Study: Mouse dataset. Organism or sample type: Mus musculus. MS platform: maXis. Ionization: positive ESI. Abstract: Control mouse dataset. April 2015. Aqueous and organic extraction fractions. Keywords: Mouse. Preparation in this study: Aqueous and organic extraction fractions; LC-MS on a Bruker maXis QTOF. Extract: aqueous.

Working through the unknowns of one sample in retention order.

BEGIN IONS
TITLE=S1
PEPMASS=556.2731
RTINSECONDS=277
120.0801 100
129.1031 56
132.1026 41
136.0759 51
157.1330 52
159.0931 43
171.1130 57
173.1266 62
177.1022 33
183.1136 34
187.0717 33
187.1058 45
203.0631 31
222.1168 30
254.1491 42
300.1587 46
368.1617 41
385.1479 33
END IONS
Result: By mass alone: 136.0759 C8H10NO+. Formula: undetermined. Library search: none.

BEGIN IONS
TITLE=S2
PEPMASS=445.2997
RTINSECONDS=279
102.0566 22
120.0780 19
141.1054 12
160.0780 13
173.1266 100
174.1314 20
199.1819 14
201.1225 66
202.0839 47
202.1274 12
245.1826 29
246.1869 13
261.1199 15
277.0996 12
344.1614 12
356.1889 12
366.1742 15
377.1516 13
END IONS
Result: Formula: undetermined. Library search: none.

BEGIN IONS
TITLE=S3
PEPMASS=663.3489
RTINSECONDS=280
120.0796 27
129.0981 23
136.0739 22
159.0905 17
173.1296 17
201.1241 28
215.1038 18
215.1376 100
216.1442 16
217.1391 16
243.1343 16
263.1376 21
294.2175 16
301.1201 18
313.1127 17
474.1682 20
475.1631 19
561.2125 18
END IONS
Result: By mass alone: 159.0905 C10H11N2+. Formula: undetermined. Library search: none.

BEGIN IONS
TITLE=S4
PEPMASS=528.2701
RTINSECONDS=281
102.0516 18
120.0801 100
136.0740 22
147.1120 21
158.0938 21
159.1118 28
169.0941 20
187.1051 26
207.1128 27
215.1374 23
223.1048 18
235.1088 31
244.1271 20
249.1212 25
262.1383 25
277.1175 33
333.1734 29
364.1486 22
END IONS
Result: By mass alone: 147.1120 C6H15N2O2+. Formula: undetermined. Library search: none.

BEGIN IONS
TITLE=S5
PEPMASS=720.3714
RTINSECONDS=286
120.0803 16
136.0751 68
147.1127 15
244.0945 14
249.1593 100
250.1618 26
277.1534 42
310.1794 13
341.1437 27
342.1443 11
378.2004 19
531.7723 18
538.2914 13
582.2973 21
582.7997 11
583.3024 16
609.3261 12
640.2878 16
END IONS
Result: Formula: undetermined. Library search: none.

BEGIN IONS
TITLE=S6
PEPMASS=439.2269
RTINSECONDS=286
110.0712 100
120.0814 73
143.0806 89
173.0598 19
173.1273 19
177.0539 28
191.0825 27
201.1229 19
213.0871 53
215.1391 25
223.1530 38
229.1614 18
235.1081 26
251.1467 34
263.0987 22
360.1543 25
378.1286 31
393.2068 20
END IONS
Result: By mass alone: 143.0806 C6H11N2O2+. Formula: undetermined. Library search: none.

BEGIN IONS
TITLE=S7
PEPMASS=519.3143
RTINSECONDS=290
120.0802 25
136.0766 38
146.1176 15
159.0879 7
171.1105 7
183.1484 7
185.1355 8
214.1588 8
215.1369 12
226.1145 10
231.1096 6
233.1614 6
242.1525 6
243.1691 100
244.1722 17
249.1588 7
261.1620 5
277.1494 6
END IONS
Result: By mass alone: 146.1176 C7H16NO2+. Formula: undetermined. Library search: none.

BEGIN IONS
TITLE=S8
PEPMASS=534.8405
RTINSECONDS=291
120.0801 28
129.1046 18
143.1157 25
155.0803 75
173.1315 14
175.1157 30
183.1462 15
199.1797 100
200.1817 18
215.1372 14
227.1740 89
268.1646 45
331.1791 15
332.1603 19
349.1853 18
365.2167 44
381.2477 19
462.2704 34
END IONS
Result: By mass alone: 173.1315 C13H17+. Formula: undetermined. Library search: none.

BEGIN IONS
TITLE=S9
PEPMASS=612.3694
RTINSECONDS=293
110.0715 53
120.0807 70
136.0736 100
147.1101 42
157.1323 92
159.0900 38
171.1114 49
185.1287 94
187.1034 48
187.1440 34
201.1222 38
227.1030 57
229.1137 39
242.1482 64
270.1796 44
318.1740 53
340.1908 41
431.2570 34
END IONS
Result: Formula: undetermined. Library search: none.

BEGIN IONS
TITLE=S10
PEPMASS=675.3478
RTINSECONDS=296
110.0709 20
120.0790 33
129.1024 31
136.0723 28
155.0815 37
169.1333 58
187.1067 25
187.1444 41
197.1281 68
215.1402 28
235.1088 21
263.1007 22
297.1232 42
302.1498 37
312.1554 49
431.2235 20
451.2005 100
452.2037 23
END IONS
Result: By mass alone: 169.1333 C9H17N2O+. Formula: undetermined. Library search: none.

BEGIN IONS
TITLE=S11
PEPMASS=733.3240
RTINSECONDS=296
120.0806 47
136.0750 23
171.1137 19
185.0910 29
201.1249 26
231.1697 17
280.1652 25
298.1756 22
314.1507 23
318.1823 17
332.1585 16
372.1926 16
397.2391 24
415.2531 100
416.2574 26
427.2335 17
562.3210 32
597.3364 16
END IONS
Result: Formula: undetermined. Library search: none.

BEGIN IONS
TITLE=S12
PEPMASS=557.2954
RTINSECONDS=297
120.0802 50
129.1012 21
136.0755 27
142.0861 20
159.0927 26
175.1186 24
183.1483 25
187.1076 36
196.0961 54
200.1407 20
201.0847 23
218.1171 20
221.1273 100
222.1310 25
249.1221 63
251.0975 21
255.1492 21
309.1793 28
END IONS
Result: By mass alone: 142.0861 C7H12NO2+, 136.0755 C8H10NO+. Formula: undetermined. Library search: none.

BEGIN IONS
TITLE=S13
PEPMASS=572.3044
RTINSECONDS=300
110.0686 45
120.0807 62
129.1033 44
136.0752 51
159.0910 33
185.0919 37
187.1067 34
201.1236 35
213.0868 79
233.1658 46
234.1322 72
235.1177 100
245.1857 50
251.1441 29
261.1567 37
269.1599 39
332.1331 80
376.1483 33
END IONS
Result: By mass alone: 159.0910 C10H11N2+. Formula: undetermined. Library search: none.

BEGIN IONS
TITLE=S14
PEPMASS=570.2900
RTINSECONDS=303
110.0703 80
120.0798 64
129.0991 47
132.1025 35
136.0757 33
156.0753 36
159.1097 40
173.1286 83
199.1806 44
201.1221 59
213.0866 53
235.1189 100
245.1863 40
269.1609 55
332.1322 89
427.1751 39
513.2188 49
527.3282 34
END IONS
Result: By mass alone: 156.0753 C6H10N3O2+, 136.0757 C8H10NO+, 110.0703 C5H8N3+. Formula: undetermined. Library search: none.

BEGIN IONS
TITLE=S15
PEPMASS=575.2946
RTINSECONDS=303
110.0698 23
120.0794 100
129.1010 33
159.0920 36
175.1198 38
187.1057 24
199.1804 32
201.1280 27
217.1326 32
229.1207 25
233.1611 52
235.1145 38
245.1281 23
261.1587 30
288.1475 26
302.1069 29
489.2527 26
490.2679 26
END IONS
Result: Formula: undetermined. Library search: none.

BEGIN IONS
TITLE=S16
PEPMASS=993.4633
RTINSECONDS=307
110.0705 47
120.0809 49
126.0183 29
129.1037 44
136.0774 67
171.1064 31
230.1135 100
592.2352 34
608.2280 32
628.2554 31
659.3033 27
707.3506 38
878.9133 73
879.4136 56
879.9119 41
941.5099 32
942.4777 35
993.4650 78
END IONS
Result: By mass alone: 126.0183 C5H4NO3+, 110.0705 C5H8N3+. Formula: undetermined. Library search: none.

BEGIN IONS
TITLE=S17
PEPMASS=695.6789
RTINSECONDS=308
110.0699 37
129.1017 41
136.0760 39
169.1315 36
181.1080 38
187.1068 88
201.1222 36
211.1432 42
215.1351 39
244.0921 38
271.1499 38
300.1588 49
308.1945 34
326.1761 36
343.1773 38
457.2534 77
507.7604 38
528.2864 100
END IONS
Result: By mass alone: 136.0760 C8H10NO+. Formula: undetermined. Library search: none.

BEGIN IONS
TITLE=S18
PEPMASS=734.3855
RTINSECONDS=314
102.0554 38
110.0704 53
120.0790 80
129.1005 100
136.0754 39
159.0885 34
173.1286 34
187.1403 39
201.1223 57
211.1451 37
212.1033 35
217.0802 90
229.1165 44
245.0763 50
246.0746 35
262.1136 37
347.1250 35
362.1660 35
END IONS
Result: By mass alone: 136.0754 C8H10NO+, 110.0704 C5H8N3+, 102.0554 C4H8NO2+. Formula: undetermined. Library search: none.

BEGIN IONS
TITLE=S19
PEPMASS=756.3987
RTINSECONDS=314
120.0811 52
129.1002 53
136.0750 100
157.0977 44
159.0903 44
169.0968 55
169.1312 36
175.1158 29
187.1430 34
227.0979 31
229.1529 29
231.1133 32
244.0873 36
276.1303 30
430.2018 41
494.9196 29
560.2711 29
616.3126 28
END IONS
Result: By mass alone: 159.0903 C10H11N2+. Formula: undetermined. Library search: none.

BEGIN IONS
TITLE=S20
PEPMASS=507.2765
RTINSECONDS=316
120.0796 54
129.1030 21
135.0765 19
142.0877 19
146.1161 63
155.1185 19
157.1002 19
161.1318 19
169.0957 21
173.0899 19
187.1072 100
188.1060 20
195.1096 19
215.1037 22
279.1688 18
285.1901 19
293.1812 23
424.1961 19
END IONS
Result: By mass alone: 161.1318 C12H17+, 157.1002 C12H13+. Formula: undetermined. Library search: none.

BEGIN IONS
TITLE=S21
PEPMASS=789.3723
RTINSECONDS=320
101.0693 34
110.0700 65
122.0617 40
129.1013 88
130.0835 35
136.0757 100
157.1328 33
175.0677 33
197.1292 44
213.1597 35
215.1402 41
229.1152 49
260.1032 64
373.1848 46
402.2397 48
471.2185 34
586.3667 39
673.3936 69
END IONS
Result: By mass alone: 136.0757 C8H10NO+. Formula: undetermined. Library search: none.

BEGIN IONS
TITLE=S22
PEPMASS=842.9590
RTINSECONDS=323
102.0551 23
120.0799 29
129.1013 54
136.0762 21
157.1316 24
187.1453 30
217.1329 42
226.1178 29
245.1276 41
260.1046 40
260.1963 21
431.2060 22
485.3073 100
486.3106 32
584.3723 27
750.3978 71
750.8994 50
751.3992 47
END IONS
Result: By mass alone: 136.0762 C8H10NO+, 102.0551 C4H8NO2+. Formula: undetermined. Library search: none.

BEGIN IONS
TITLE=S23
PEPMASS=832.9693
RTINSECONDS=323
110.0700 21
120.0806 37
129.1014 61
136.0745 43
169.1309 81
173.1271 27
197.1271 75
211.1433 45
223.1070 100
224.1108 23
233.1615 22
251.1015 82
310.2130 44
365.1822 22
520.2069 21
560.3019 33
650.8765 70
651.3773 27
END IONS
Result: Formula: undetermined. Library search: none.

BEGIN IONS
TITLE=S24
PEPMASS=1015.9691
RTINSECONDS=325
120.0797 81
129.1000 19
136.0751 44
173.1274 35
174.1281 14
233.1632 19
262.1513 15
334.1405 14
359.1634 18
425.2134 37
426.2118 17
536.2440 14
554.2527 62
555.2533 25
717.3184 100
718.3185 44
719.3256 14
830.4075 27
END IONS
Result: Formula: undetermined. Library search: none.

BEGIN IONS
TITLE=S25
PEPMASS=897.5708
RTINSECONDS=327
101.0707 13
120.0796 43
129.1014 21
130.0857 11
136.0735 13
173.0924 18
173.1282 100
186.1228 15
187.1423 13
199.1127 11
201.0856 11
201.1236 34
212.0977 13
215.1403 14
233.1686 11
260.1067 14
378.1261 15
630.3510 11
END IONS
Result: By mass alone: 101.0707 C4H9N2O+. Formula: undetermined. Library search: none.
